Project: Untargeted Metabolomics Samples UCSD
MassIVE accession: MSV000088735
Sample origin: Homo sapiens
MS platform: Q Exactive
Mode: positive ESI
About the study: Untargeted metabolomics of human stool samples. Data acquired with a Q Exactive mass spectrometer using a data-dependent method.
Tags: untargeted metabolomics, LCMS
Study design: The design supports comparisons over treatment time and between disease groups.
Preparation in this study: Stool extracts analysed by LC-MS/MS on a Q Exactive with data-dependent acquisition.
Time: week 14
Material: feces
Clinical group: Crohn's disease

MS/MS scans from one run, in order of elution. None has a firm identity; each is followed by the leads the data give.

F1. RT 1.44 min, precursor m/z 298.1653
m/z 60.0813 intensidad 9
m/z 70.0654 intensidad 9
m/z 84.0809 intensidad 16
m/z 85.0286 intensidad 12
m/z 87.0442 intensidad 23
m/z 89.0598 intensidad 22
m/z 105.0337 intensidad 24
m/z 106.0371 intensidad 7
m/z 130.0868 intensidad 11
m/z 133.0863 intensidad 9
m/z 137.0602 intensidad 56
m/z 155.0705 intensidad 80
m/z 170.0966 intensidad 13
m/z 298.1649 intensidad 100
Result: Tentative composition C15H24NO5+. Confidence 0.74.

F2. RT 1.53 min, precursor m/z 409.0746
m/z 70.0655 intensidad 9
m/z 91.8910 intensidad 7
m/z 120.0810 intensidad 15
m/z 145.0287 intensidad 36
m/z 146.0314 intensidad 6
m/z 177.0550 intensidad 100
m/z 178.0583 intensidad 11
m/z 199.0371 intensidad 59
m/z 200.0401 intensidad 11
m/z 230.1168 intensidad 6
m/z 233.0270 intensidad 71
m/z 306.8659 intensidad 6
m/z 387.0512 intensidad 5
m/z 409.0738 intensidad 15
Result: Fragments with one fitting formula: 120.0810 C8H10N+, 70.0655 C4H8N+. Formula: undetermined. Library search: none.

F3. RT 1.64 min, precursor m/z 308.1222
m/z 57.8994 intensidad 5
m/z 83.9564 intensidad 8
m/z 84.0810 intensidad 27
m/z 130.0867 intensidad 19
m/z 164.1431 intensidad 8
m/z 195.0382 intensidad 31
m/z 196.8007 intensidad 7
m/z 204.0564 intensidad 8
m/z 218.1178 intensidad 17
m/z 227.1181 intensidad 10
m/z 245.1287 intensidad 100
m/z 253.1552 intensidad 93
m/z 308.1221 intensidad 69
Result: Tentative composition C12H19N3NaO5+. This ion alone may not settle the call. Much of the strong signal is not assigned to this ion.

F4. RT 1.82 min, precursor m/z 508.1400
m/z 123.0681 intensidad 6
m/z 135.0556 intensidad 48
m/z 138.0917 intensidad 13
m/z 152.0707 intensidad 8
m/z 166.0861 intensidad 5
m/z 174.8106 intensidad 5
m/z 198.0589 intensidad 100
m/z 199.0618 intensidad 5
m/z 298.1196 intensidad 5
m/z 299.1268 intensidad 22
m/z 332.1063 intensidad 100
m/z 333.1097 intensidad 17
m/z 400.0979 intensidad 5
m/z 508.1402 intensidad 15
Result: Fragments with one fitting formula: 152.0707 C8H10NO2+, 138.0917 C8H12NO+. Formula: undetermined. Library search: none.

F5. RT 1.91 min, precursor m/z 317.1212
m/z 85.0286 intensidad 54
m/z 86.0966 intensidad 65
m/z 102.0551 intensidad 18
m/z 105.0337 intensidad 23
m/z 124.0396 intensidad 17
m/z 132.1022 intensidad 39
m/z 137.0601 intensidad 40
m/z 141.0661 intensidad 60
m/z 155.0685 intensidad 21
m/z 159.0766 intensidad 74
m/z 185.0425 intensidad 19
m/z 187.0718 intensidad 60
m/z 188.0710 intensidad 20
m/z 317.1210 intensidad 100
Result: Tentative composition C13H18N4NaO4+. This ion alone may not settle the call. Confidence 0.63.

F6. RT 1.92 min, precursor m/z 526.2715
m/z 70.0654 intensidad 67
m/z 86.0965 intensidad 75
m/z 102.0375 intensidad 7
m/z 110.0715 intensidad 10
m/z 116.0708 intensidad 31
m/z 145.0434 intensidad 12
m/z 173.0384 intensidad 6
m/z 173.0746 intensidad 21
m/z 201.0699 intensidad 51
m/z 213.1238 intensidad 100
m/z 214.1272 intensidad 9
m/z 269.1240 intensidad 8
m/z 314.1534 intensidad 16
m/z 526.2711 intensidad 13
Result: Fragments with one fitting formula: 116.0708 C5H10NO2+, 110.0715 C5H8N3+, 86.0965 C5H12N+, 70.0654 C4H8N+. Ranked ion formulas (unconfirmed): C27H41N3NaO4S+ 0.08. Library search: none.

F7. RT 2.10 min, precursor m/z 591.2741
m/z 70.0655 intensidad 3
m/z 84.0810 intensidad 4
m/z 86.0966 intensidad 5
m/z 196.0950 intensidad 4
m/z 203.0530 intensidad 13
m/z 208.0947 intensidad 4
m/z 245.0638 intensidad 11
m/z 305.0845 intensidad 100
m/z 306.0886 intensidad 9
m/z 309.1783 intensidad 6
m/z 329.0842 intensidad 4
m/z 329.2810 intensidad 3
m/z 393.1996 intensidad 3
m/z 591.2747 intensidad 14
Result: Tentative composition C24H44N2NaO13+. Confidence 0.51.

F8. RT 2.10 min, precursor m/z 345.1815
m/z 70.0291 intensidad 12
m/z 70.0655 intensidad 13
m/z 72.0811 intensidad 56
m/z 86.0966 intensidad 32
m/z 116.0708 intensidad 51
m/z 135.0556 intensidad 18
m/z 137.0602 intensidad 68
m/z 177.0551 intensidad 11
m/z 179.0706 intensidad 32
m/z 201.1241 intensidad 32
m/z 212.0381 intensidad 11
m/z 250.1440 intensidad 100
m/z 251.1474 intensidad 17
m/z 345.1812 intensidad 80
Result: Tentative composition C19H25N2O4+. Confidence 0.59.

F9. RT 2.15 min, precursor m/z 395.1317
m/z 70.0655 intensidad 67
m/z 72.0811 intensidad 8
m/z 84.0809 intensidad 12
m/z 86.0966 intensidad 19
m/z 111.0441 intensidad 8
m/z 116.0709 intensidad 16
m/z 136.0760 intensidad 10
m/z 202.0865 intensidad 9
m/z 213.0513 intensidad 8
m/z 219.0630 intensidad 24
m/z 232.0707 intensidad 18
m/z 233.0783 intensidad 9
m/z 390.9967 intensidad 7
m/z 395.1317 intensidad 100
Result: Neutral losses: C6H10O5 to 233.0783. Tentative composition C15H19N6O7+. This ion alone may not settle the call. Confidence 0.59.

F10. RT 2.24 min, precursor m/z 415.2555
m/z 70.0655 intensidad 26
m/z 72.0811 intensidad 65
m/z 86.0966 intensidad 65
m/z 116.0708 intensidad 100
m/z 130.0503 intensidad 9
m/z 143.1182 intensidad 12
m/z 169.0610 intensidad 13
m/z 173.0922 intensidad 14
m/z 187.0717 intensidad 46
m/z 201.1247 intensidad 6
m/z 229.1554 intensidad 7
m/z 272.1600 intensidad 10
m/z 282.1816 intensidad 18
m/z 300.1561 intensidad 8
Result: C19H35N4O6+; most likely C19H34N4O6 as [M+H]+. No structure assigned. Confidence 0.83.
Chance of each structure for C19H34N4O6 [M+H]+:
- CCC(C)C(NC(=O)C(CO)NC(=O)C(N)C(C)C)C(=O)N1CCCC1C(=O)O (in silico) 0.06
- CC(C)CC(NC(=O)C(CO)NC(=O)C(N)C(C)C)C(=O)N1CCCC1C(=O)O (in silico) 0.05
- none of these 0.89

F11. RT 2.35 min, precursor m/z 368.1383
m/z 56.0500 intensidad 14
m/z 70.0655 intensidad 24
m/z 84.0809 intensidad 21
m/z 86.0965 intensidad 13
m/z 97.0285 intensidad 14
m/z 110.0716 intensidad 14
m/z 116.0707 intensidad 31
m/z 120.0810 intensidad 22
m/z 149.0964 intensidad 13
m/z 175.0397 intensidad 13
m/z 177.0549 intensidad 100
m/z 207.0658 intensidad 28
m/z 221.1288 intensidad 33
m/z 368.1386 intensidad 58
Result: [M+Na]+ of C18H20FN3O3; best candidate, uncertain: COC(=O)c1cn(C2CC2)c2cc(N3CCNCC3)c(F)cc2c1=O. This ion alone may not settle the call. Confidence 0.64.

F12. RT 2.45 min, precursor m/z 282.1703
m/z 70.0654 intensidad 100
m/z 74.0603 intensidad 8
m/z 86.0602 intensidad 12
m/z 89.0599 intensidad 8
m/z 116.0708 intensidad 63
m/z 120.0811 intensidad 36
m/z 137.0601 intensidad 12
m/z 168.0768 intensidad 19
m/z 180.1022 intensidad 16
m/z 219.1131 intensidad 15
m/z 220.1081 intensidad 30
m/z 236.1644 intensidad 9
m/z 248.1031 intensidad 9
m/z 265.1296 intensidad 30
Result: C15H24NO4+; most likely C15H23NO4 as [M+H]+. No structure assigned. Confidence 0.77.

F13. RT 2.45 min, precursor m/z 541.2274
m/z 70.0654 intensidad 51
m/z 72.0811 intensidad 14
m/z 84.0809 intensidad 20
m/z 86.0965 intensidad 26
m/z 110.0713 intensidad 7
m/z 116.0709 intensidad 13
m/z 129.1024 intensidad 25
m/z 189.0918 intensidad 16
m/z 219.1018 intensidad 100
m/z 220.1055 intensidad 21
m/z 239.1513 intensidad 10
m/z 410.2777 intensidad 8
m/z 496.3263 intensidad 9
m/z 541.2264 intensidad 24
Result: Fragments with one fitting formula: 129.1024 C6H13N2O+, 86.0965 C5H12N+, 84.0809 C5H10N+, 72.0811 C4H10N+, 70.0654 C4H8N+. Formula: undetermined. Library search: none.

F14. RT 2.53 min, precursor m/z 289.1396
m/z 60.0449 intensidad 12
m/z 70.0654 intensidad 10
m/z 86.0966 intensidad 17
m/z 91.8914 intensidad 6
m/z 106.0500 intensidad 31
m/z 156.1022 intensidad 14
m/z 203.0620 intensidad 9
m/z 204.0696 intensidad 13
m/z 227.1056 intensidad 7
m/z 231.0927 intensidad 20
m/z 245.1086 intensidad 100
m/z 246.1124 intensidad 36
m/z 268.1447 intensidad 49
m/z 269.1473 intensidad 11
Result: Tentative composition C12H21N2O6+. This spectrum alone may not be enough to confirm it.

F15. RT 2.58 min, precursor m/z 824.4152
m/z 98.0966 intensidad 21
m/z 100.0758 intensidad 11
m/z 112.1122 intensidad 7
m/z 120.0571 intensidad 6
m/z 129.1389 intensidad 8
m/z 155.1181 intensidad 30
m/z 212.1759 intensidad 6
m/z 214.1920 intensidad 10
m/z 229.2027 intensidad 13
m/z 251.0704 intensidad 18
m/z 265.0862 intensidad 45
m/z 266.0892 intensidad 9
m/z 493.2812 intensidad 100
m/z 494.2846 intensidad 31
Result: Fragments with one fitting formula: 155.1181 C8H15N2O+, 129.1389 C7H17N2+, 112.1122 C7H14N+, 100.0758 C5H10NO+, 98.0966 C6H12N+. Formula: undetermined. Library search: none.

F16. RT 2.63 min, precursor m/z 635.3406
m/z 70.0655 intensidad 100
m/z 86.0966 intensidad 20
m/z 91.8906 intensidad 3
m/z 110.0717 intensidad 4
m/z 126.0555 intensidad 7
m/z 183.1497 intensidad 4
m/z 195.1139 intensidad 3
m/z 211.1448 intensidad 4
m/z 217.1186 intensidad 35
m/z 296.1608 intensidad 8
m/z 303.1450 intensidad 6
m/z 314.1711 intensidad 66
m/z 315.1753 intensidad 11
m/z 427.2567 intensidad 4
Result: C30H47N6O9+; most likely C30H46N6O9 as [M+H]+. No structure assigned. Confidence 0.77.
Chance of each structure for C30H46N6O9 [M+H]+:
- CC(C)CC(NC(=O)C1CCCN1C(=O)C1CCC(=O)N1)C(=O)N1CCCC1C(=O)N1CCCC1C(=O)NC(C(=O)O)C(C)O (in silico) 0.12
- none of these 0.88

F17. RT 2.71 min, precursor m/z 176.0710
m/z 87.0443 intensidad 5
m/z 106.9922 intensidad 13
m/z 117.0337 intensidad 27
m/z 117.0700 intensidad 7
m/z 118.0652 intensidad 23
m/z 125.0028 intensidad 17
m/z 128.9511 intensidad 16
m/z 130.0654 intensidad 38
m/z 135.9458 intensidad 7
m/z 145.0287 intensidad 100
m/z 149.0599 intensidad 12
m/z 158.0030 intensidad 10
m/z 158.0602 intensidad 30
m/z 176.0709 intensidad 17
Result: Neutral losses: H2O to 158.0602, HCN to 149.0599, CH5N to 145.0287, CH2O2 to 130.0654. C10H10NO2+; most likely C10H9NO2 as [M+H]+. No structure assigned. Confidence 0.84.

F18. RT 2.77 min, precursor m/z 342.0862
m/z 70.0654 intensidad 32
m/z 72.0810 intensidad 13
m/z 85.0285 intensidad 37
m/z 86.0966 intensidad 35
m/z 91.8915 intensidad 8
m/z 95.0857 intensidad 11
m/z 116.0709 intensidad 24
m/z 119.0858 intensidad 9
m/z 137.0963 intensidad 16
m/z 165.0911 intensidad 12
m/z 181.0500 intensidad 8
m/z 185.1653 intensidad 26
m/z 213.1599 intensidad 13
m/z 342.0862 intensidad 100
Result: Fragments with one fitting formula: 137.0963 C9H13O+, 116.0709 C5H10NO2+, 86.0966 C5H12N+, 85.0285 C4H5O2+, 70.0654 C4H8N+. Formula: undetermined. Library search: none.

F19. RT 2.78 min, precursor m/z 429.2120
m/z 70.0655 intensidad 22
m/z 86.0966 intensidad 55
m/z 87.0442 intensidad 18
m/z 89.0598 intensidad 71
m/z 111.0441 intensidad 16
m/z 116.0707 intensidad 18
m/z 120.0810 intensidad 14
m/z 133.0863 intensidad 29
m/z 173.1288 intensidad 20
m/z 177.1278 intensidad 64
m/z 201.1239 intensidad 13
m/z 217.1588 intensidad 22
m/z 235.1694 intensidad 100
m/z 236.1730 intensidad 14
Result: Fragments with one fitting formula: 173.1288 C8H17N2O2+, 133.0863 C6H13O3+, 89.0598 C4H9O2+, 86.0966 C5H12N+, 70.0655 C4H8N+. Formula: undetermined. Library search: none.

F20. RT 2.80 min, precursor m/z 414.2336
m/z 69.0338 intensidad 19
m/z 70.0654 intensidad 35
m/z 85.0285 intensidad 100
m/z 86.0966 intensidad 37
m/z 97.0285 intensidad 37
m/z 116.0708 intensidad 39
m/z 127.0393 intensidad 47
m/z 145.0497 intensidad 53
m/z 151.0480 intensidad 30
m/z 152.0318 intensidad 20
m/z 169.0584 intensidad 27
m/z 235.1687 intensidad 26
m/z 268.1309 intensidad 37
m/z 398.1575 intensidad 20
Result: Tentative composition C17H36NO10+. Confidence 0.53.

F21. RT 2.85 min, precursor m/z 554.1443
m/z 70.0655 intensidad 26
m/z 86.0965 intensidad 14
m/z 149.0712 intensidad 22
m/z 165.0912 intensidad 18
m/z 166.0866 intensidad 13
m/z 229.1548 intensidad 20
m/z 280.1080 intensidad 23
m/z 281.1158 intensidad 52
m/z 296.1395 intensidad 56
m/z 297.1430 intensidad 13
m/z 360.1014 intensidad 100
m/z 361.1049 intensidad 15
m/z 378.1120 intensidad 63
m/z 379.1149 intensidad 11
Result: Neutral losses: C6H8O6 to 378.1120. C23H28N3O11S+; most likely C23H27N3O11S as [M+H]+. No structure assigned. Likely class: Benzimidazoles. Confidence 0.74.

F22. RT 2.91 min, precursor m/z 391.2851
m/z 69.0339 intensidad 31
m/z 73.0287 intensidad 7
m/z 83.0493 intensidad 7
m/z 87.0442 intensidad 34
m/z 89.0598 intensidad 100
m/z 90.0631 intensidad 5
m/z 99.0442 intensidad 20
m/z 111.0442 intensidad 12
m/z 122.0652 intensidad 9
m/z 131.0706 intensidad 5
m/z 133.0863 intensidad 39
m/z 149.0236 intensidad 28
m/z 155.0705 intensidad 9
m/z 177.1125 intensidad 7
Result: Tentative composition C24H39O4+. Confidence 0.84.

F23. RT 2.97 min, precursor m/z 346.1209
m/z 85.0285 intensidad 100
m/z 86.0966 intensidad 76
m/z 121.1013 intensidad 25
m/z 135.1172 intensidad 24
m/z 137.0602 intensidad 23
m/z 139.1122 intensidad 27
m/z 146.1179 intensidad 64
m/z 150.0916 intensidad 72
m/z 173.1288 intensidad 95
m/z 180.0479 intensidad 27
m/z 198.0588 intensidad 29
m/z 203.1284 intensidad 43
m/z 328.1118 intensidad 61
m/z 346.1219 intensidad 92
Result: Neutral losses: H2O to 328.1118. Fragments with one fitting formula: 150.0916 C9H12NO+, 146.1179 C7H16NO2+, 139.1122 C9H15O+, 86.0966 C5H12N+, 85.0285 C4H5O2+. Ranked ion formulas (unconfirmed): C17H17FN3O4+ 0.38. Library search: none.

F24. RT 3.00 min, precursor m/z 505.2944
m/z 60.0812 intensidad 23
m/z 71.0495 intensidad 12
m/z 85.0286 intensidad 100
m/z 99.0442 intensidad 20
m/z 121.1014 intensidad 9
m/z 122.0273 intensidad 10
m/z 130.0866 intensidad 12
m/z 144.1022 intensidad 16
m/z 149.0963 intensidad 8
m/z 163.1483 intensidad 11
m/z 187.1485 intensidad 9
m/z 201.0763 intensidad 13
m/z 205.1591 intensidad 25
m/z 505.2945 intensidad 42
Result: Fragments with one fitting formula: 144.1022 C7H14NO2+, 99.0442 C5H7O2+, 85.0286 C4H5O2+, 71.0495 C4H7O+, 60.0812 C3H10N+. Ranked ion formulas (unconfirmed): C24H45N2O7S+ 0.32. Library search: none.

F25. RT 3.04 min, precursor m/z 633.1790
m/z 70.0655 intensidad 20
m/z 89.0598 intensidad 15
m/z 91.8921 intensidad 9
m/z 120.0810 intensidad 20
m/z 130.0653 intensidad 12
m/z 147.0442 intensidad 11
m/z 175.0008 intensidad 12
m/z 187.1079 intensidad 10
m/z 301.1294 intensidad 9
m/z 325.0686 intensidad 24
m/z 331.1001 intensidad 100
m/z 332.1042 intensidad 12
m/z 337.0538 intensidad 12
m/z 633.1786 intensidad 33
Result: Fragments with one fitting formula: 130.0653 C9H8N+, 120.0810 C8H10N+, 89.0598 C4H9O2+, 70.0655 C4H8N+. Formula: undetermined. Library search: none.

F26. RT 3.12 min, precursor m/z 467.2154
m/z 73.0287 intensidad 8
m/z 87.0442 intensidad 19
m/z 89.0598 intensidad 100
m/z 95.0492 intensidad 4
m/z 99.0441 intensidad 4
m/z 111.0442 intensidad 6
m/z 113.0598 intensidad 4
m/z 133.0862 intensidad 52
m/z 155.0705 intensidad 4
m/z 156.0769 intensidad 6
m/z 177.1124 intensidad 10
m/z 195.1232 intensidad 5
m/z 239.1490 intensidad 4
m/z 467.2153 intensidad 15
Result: [M+Na]+ of C24H32N2O6; best candidate, uncertain: JBIR-94, COc1cc(CCC(=O)NCCCCNC(=O)CCc2ccc(O)c(OC)c2)ccc1O. This ion alone may not settle the call. Confidence 0.64.

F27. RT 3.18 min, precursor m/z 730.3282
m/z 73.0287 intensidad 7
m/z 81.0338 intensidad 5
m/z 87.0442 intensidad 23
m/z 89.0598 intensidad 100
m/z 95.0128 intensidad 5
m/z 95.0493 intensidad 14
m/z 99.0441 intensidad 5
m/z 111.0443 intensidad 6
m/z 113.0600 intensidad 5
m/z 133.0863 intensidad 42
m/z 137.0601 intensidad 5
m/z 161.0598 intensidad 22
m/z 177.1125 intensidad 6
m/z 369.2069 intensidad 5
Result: Tentative composition C34H52NO16+. Confidence 0.54.

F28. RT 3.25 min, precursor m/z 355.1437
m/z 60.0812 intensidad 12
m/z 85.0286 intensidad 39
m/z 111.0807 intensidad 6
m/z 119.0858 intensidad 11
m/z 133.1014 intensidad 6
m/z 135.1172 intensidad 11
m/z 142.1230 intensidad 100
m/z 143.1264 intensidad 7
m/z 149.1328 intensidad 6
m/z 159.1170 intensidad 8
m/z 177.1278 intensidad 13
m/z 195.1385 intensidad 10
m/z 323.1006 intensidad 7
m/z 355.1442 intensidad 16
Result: C15H23N4O4S+; most likely C15H22N4O4S as [M+H]+. No structure assigned. Confidence 0.75.
Chance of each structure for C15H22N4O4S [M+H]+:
- CCCNC(=O)C(C)(C)COc1cccc2c1C(N)=NS(=O)(=O)N2 0.39
- none of these 0.61

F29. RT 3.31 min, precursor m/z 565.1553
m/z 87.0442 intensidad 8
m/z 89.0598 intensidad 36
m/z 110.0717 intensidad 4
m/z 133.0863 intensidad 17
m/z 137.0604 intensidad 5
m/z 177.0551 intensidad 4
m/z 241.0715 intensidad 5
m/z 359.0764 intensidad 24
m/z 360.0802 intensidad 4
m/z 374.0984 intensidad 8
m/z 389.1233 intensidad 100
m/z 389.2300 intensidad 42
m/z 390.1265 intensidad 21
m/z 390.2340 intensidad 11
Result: Neutral losses: C6H8O6 to 389.1233. C26H29O14+; most likely C26H28O14 as [M+H]+. No structure assigned. Confidence 0.77.
